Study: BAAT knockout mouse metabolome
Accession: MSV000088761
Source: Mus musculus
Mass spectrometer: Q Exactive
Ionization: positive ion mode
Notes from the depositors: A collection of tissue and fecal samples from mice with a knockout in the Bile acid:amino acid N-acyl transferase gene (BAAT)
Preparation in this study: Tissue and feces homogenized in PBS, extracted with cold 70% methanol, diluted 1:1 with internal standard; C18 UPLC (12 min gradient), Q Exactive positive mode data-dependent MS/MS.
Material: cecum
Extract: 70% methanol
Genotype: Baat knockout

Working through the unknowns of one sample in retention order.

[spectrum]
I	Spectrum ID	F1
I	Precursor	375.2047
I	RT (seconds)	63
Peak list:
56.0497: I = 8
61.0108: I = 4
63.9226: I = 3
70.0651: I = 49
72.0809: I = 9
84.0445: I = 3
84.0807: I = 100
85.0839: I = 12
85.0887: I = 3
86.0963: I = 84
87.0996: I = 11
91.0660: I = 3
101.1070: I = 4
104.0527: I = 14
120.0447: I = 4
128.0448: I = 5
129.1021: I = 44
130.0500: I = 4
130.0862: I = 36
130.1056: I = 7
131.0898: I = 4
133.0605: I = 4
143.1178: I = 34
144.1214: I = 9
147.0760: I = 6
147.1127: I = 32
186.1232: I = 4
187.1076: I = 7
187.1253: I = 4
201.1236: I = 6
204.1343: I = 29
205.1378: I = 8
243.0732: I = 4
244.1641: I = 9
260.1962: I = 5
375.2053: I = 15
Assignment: Low-mass fragments fit 147.1127 C6H15N2O2+, 147.0760 C5H11N2O3+, 143.1178 C7H15N2O+, 130.0862 C6H12NO2+, 129.1021 C6H13N2O+, 86.0963 C5H12N+, 84.0807 C5H10N+, 72.0809 C4H10N+, 70.0651 C4H8N+, 56.0497 C3H6N+. Often a marker: 86.0963 (leucine or isoleucine immonium), 84.0807 (lysine or pipecolate immonium), 70.0651 (proline immonium); isomers are possible.

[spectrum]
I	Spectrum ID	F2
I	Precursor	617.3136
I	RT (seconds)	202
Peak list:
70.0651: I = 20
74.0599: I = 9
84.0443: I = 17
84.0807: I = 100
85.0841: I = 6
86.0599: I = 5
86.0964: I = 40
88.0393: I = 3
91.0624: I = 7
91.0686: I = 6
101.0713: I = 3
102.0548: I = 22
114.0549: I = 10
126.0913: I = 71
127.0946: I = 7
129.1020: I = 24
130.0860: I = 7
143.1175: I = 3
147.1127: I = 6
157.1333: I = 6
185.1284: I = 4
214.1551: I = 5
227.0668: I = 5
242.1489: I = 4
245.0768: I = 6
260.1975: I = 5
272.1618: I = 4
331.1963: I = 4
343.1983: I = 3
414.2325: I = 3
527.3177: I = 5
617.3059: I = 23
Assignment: C26H45N6O11+; most likely C26H44N6O11 as [M+H]+. No structure assigned. Estimated probability 0.88.
Ranked candidates for C26H44N6O11 [M+H]+: CCC(C)C(NC(=O)C(CC(=O)O)NC(=O)C(CCC(=O)O)NC(=O)C(C)NC(C)=O)C(=O)NC(CCCCN)C(=O)O (in silico) 0.17; something else 0.83
Assigned peaks: 70.0651 = C4H8N+; 74.0599 = C3H8NO+; 84.0443 = C4H6NO+; 84.0807 = C5H10N+; 86.0599 = C4H8NO+; 86.0964 = C5H12N+; 102.0548 = C4H8NO2+; 114.0549 = C5H8NO2+; 126.0913 = C7H12NO+; 129.1020 = C6H13N2O+; 130.0860 = C6H12NO2+; 147.1127 = C6H15N2O2+; 157.1333 = C8H17N2O+; 185.1284 = C9H17N2O2+; 214.1551 = C10H20N3O2+; 245.0768 = C9H13N2O6+; 260.1975 = C12H26N3O3+; 331.1963 = C14H27N4O5+; 527.3177 = C24H43N6O7+ (C2H2O4 lost)

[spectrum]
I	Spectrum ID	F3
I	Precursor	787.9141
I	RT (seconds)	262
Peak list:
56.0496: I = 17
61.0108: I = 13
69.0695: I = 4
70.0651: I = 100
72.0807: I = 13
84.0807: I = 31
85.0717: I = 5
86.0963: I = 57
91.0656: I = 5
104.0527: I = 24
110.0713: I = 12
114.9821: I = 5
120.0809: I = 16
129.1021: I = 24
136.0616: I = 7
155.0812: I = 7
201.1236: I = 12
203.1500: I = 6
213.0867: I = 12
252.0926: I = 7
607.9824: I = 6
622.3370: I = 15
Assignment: Low-mass fragments fit 155.0812 C7H11N2O2+, 136.0616 C5H6N5+, 129.1021 C6H13N2O+, 120.0809 C8H10N+, 110.0713 C5H8N3+, 86.0963 C5H12N+, 84.0807 C5H10N+, 72.0807 C4H10N+, 70.0651 C4H8N+, 56.0496 C3H6N+. Often a marker: 120.0809 (phenylalanine immonium), 86.0963 (leucine or isoleucine immonium), 84.0807 (lysine or pipecolate immonium); isomers are possible.

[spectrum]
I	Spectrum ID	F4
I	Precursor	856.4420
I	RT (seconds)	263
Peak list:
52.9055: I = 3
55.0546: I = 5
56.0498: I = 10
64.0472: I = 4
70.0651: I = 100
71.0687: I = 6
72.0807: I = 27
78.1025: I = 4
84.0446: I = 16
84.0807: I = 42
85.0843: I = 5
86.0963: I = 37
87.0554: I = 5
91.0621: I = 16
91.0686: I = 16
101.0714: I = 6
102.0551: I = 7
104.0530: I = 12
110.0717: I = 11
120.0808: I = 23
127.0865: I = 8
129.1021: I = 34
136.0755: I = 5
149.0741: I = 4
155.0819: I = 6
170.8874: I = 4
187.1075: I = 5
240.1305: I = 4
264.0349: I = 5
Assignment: Low-mass fragments fit 155.0819 C7H11N2O2+, 129.1021 C6H13N2O+, 127.0865 C6H11N2O+, 120.0808 C8H10N+, 102.0551 C4H8NO2+, 101.0714 C4H9N2O+, 86.0963 C5H12N+, 84.0807 C5H10N+, 84.0446 C4H6NO+, 72.0807 C4H10N+, 70.0651 C4H8N+, 56.0498 C3H6N+, 55.0546 C4H7+. Often a marker: 120.0808 (phenylalanine immonium), 86.0963 (leucine or isoleucine immonium), 84.0807 (lysine or pipecolate immonium); isomers are possible.

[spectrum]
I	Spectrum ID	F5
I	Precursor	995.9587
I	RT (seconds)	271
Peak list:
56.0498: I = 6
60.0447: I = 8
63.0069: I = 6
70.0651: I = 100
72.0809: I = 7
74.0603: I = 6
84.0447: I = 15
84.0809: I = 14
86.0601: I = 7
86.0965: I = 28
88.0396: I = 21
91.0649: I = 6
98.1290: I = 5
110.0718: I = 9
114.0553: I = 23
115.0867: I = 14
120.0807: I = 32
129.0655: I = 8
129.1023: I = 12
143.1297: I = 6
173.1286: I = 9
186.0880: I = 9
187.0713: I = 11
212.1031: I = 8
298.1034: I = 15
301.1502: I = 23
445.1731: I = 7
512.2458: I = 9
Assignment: Low-mass fragments fit 173.1286 C8H17N2O2+, 129.1023 C6H13N2O+, 129.0655 C5H9N2O2+, 120.0807 C8H10N+, 115.0867 C5H11N2O+, 114.0553 C5H8NO2+, 88.0396 C3H6NO2+, 86.0965 C5H12N+, 86.0601 C4H8NO+, 84.0809 C5H10N+, 84.0447 C4H6NO+, 74.0603 C3H8NO+, 72.0809 C4H10N+, 70.0651 C4H8N+, 60.0447 C2H6NO+, 56.0498 C3H6N+. Often a marker: 120.0807 (phenylalanine immonium), 86.0965 (leucine or isoleucine immonium), 84.0447 (glutamate or glutamine fragment); isomers are possible.

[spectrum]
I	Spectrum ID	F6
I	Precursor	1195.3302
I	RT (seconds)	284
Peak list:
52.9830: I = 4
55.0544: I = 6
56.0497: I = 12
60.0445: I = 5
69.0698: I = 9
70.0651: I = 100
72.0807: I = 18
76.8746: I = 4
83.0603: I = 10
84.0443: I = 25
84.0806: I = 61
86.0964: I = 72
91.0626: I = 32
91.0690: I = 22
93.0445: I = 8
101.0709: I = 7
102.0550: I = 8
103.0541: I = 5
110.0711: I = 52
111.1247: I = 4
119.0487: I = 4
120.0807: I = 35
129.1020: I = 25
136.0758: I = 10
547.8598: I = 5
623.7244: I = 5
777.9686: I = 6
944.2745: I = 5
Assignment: Low-mass fragments fit 136.0758 C8H10NO+, 129.1020 C6H13N2O+, 120.0807 C8H10N+, 110.0711 C5H8N3+, 102.0550 C4H8NO2+, 101.0709 C4H9N2O+, 93.0445 C5H5N2+, 86.0964 C5H12N+, 84.0806 C5H10N+, 84.0443 C4H6NO+, 83.0603 C4H7N2+, 72.0807 C4H10N+, 70.0651 C4H8N+, 69.0698 C5H9+, 60.0445 C2H6NO+, 56.0497 C3H6N+, 55.0544 C4H7+. Often a marker: 120.0807 (phenylalanine immonium), 110.0711 (histidine immonium), 86.0964 (leucine or isoleucine immonium); isomers are possible.

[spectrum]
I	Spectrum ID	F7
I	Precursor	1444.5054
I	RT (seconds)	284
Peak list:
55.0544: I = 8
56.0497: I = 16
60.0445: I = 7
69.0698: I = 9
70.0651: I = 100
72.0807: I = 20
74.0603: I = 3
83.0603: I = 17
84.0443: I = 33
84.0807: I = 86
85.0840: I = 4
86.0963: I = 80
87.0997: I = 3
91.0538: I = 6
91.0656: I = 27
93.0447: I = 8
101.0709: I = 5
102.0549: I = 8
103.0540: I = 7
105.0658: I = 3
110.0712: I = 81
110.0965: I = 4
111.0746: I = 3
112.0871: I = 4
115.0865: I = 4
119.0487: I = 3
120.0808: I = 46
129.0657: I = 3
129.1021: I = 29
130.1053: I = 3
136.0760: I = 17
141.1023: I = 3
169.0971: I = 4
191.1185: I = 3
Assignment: Low-mass fragments fit 136.0760 C8H10NO+, 129.1021 C6H13N2O+, 120.0808 C8H10N+, 110.0712 C5H8N3+, 103.0540 C8H7+, 102.0549 C4H8NO2+, 101.0709 C4H9N2O+, 93.0447 C5H5N2+, 91.0538 C7H7+, 86.0963 C5H12N+, 84.0807 C5H10N+, 84.0443 C4H6NO+, 83.0603 C4H7N2+, 72.0807 C4H10N+, 70.0651 C4H8N+, 69.0698 C5H9+, 60.0445 C2H6NO+, 56.0497 C3H6N+, 55.0544 C4H7+. Often a marker: 136.0760 (tyrosine immonium), 120.0808 (phenylalanine immonium), 110.0712 (histidine immonium); isomers are possible.

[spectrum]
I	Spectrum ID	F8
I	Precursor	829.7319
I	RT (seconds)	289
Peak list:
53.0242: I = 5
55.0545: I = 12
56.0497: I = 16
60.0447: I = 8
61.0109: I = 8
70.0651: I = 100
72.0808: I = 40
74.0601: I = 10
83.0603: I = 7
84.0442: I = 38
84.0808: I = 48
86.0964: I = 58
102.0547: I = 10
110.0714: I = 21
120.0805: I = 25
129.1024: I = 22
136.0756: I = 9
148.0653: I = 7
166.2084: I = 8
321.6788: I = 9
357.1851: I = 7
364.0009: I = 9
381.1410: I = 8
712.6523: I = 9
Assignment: Low-mass fragments fit 136.0756 C8H10NO+, 129.1024 C6H13N2O+, 120.0805 C8H10N+, 110.0714 C5H8N3+, 102.0547 C4H8NO2+, 86.0964 C5H12N+, 84.0808 C5H10N+, 84.0442 C4H6NO+, 83.0603 C4H7N2+, 74.0601 C3H8NO+, 72.0808 C4H10N+, 70.0651 C4H8N+, 60.0447 C2H6NO+, 56.0497 C3H6N+, 55.0545 C4H7+. Often a marker: 120.0805 (phenylalanine immonium), 110.0714 (histidine immonium), 86.0964 (leucine or isoleucine immonium); isomers are possible.

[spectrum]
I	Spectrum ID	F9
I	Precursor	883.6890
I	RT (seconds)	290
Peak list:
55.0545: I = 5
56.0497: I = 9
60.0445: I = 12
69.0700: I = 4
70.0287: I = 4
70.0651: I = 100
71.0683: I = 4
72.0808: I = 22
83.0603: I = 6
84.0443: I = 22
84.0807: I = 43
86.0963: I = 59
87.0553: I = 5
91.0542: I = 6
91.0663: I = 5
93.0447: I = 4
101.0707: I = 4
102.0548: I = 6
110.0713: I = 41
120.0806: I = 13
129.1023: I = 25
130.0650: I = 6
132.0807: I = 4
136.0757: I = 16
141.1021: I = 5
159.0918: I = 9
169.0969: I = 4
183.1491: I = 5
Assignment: Low-mass fragments fit 159.0918 C10H11N2+, 136.0757 C8H10NO+, 130.0650 C9H8N+, 129.1023 C6H13N2O+, 120.0806 C8H10N+, 110.0713 C5H8N3+, 102.0548 C4H8NO2+, 91.0542 C7H7+, 86.0963 C5H12N+, 84.0807 C5H10N+, 84.0443 C4H6NO+, 83.0603 C4H7N2+, 72.0808 C4H10N+, 70.0651 C4H8N+, 60.0445 C2H6NO+, 56.0497 C3H6N+. Often a marker: 136.0757 (tyrosine immonium), 110.0713 (histidine immonium), 86.0963 (leucine or isoleucine immonium); isomers are possible.

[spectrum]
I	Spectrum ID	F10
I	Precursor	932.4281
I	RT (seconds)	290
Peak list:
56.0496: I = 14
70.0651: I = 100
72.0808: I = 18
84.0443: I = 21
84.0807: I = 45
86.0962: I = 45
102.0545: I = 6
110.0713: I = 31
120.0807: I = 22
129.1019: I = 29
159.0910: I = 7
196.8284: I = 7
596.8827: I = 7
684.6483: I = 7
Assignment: Low-mass fragments fit 159.0910 C10H11N2+, 129.1019 C6H13N2O+, 120.0807 C8H10N+, 110.0713 C5H8N3+, 102.0545 C4H8NO2+, 86.0962 C5H12N+, 84.0807 C5H10N+, 84.0443 C4H6NO+, 72.0808 C4H10N+, 70.0651 C4H8N+, 56.0496 C3H6N+. Often a marker: 120.0807 (phenylalanine immonium), 110.0713 (histidine immonium), 86.0962 (leucine or isoleucine immonium); isomers are possible.

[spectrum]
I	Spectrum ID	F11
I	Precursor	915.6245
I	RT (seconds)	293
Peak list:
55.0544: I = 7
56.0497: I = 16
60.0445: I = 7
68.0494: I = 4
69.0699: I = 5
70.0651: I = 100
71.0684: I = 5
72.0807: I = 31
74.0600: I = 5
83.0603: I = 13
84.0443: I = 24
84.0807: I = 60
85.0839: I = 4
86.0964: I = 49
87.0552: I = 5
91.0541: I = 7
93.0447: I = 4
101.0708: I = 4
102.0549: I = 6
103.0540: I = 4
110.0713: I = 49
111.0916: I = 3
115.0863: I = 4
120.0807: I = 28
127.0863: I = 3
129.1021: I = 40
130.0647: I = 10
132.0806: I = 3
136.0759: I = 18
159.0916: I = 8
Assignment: Low-mass fragments fit 159.0916 C10H11N2+, 136.0759 C8H10NO+, 130.0647 C9H8N+, 129.1021 C6H13N2O+, 120.0807 C8H10N+, 110.0713 C5H8N3+, 102.0549 C4H8NO2+, 91.0541 C7H7+, 87.0552 C3H7N2O+, 86.0964 C5H12N+, 84.0807 C5H10N+, 84.0443 C4H6NO+, 83.0603 C4H7N2+, 74.0600 C3H8NO+, 72.0807 C4H10N+, 70.0651 C4H8N+, 69.0699 C5H9+, 60.0445 C2H6NO+, 56.0497 C3H6N+, 55.0544 C4H7+. Often a marker: 136.0759 (tyrosine immonium), 120.0807 (phenylalanine immonium), 110.0713 (histidine immonium); isomers are possible.

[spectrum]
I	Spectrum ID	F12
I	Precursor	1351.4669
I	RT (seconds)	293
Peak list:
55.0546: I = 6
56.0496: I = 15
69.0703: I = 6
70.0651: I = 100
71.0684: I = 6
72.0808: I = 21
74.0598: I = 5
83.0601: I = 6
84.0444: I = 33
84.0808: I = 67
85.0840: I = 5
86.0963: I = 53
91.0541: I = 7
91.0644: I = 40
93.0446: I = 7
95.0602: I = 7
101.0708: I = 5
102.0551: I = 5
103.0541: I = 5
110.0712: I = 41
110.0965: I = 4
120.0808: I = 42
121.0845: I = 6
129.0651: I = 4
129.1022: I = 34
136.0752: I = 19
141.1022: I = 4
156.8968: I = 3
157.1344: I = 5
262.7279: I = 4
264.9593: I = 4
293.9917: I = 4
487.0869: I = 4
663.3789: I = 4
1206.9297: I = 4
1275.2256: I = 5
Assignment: Low-mass fragments fit 129.1022 C6H13N2O+, 120.0808 C8H10N+, 110.0712 C5H8N3+, 95.0602 C5H7N2+, 93.0446 C5H5N2+, 91.0541 C7H7+, 86.0963 C5H12N+, 84.0808 C5H10N+, 84.0444 C4H6NO+, 83.0601 C4H7N2+, 74.0598 C3H8NO+, 72.0808 C4H10N+, 70.0651 C4H8N+, 69.0703 C5H9+, 56.0496 C3H6N+, 55.0546 C4H7+. Often a marker: 120.0808 (phenylalanine immonium), 110.0712 (histidine immonium), 86.0963 (leucine or isoleucine immonium); isomers are possible.

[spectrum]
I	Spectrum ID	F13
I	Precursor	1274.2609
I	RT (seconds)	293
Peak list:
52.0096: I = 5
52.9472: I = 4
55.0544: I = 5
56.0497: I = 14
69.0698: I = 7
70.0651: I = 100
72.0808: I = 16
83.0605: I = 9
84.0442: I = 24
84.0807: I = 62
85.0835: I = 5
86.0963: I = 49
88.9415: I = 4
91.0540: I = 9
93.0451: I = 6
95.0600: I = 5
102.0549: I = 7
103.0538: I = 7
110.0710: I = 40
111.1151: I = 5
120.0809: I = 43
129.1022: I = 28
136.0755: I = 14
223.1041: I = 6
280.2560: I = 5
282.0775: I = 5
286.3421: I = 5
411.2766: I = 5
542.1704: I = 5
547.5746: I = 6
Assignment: Low-mass fragments fit 136.0755 C8H10NO+, 129.1022 C6H13N2O+, 120.0809 C8H10N+, 110.0710 C5H8N3+, 103.0538 C8H7+, 102.0549 C4H8NO2+, 93.0451 C5H5N2+, 91.0540 C7H7+, 86.0963 C5H12N+, 84.0807 C5H10N+, 84.0442 C4H6NO+, 83.0605 C4H7N2+, 72.0808 C4H10N+, 70.0651 C4H8N+, 69.0698 C5H9+, 56.0497 C3H6N+. Often a marker: 120.0809 (phenylalanine immonium), 110.0710 (histidine immonium), 86.0963 (leucine or isoleucine immonium); isomers are possible.

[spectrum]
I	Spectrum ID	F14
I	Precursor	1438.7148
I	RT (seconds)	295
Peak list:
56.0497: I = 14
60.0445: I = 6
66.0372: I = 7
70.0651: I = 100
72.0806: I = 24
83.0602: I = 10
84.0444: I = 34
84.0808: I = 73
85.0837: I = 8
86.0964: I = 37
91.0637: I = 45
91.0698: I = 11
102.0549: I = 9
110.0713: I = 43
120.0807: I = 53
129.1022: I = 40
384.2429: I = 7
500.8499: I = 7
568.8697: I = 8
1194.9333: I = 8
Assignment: Low-mass fragments fit 129.1022 C6H13N2O+, 120.0807 C8H10N+, 110.0713 C5H8N3+, 102.0549 C4H8NO2+, 86.0964 C5H12N+, 84.0808 C5H10N+, 84.0444 C4H6NO+, 83.0602 C4H7N2+, 72.0806 C4H10N+, 70.0651 C4H8N+, 60.0445 C2H6NO+, 56.0497 C3H6N+. Often a marker: 120.0807 (phenylalanine immonium), 110.0713 (histidine immonium), 86.0964 (leucine or isoleucine immonium); isomers are possible.

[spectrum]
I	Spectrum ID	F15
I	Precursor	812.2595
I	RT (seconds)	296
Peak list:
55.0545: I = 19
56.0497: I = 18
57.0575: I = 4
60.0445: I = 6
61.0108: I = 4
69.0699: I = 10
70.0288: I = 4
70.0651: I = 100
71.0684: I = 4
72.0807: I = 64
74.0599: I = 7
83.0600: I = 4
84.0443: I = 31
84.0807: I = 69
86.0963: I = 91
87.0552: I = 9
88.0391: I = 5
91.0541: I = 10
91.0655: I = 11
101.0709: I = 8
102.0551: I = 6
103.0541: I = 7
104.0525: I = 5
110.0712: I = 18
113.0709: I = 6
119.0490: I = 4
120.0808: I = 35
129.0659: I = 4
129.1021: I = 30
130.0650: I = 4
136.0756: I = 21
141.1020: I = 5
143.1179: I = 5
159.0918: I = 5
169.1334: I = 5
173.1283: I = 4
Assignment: Low-mass fragments fit 159.0918 C10H11N2+, 141.1020 C7H13N2O+, 136.0756 C8H10NO+, 129.1021 C6H13N2O+, 120.0808 C8H10N+, 113.0709 C5H9N2O+, 110.0712 C5H8N3+, 103.0541 C8H7+, 102.0551 C4H8NO2+, 101.0709 C4H9N2O+, 91.0541 C7H7+, 87.0552 C3H7N2O+, 86.0963 C5H12N+, 84.0807 C5H10N+, 84.0443 C4H6NO+, 74.0599 C3H8NO+, 72.0807 C4H10N+, 70.0651 C4H8N+, 69.0699 C5H9+, 60.0445 C2H6NO+, 56.0497 C3H6N+, 55.0545 C4H7+. Often a marker: 136.0756 (tyrosine immonium), 120.0808 (phenylalanine immonium), 110.0712 (histidine immonium); isomers are possible.

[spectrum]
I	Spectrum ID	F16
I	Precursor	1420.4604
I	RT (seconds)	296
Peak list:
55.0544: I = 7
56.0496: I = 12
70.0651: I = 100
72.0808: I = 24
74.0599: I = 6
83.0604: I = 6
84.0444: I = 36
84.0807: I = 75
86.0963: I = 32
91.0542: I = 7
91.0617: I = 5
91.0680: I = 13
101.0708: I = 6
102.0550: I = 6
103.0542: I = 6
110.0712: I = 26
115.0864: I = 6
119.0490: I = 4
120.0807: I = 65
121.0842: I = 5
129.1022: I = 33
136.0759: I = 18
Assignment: Low-mass fragments fit 136.0759 C8H10NO+, 129.1022 C6H13N2O+, 120.0807 C8H10N+, 115.0864 C5H11N2O+, 110.0712 C5H8N3+, 103.0542 C8H7+, 102.0550 C4H8NO2+, 101.0708 C4H9N2O+, 91.0542 C7H7+, 86.0963 C5H12N+, 84.0807 C5H10N+, 84.0444 C4H6NO+, 83.0604 C4H7N2+, 74.0599 C3H8NO+, 72.0808 C4H10N+, 70.0651 C4H8N+, 56.0496 C3H6N+, 55.0544 C4H7+. Often a marker: 136.0759 (tyrosine immonium), 120.0807 (phenylalanine immonium), 110.0712 (histidine immonium); isomers are possible.
